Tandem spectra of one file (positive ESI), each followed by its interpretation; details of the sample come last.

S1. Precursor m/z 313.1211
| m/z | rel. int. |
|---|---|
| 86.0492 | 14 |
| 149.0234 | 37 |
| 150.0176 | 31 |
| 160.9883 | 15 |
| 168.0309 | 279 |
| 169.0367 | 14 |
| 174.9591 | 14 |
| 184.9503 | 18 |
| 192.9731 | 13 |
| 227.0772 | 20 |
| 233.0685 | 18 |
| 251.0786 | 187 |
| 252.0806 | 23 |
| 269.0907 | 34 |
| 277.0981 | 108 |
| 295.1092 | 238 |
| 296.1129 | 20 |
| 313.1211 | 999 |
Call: Precursor loses H2O to 295.1092, 2 H2O to 277.0981. Retention time: 0.4 min.

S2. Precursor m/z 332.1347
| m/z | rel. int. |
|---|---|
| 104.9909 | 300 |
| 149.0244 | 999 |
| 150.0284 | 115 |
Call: Best ion formula, uncertain: C14H22NO8+. Estimated probability 0.51. Retention time: 4.7 min.
Peak assignments: 149.0244 C8H5O3+

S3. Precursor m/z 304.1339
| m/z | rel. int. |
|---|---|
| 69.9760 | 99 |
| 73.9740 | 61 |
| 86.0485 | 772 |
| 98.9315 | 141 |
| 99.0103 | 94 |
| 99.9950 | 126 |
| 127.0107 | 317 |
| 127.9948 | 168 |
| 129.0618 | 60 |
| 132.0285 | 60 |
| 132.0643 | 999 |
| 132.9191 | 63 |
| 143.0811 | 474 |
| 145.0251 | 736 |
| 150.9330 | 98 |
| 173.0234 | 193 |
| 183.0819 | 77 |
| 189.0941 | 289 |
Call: Ranked ion formulas (unconfirmed): C12H22N3O4S+ (score 0.16, explains 61%). Retention time: 0.8 min.

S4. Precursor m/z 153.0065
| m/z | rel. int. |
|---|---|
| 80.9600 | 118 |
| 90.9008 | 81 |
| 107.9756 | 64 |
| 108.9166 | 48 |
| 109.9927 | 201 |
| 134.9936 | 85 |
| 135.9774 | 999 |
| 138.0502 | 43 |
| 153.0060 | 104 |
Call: Reads as inorganic or metal-containing ion. Estimated probability 0.80. Retention time: 0.4 min.

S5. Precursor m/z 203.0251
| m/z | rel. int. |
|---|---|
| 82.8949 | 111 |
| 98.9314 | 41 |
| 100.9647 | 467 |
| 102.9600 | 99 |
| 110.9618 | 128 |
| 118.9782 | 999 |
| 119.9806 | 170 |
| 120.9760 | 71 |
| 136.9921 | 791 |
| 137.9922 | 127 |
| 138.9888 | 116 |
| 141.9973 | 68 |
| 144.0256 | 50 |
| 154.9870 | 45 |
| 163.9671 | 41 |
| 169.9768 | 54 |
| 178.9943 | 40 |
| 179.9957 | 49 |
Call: Reads as inorganic or metal-containing ion. Estimated probability 0.80. Retention time: 0.3 min.

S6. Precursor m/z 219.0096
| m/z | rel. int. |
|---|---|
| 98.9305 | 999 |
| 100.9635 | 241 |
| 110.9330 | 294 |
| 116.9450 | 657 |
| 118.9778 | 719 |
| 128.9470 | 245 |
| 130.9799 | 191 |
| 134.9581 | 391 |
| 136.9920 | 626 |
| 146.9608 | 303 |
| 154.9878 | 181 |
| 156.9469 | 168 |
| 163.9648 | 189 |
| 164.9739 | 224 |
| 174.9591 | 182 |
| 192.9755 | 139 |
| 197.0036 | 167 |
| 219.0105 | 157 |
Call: Reads as inorganic or metal-containing ion. Estimated probability 0.80. Retention time: 0.3 min.

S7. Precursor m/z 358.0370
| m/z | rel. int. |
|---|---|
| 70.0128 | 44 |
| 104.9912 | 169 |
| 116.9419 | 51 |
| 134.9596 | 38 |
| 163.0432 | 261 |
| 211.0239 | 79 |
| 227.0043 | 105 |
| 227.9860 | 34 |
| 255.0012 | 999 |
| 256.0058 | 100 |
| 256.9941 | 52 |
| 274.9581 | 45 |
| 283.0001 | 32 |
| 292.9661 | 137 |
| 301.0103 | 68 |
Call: Reads as metal adduct ion. Estimated probability 0.54. Retention time: 3.6 min.

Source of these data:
Organism or sample type: Photobacterium galatheae
Mass spectrometer: impact HD
Preparation in this study: Culture extracts by C18 SPE, resuspended in 80% methanol with amitriptyline standard; UltiMate 3000 UPLC, Kinetex C18 column (50x2.1 mm), Maxis Q-TOF, ESI positive, 5-100% acetonitrile gradient.
Study design: Four DSMZ bacterial strains were cultured in four DSMZ media at two temperatures and extracted with methanol or water by C18 SPE. The exometabolome was profiled by LC-MS/MS to validate the predicted ngercheumicin nonribosomal peptide cluster of Photobacterium galatheae.
Strain: DSM 100496
Medium: DSMZ medium 830
Setting: growth temperature 30 C
Extract: water
Data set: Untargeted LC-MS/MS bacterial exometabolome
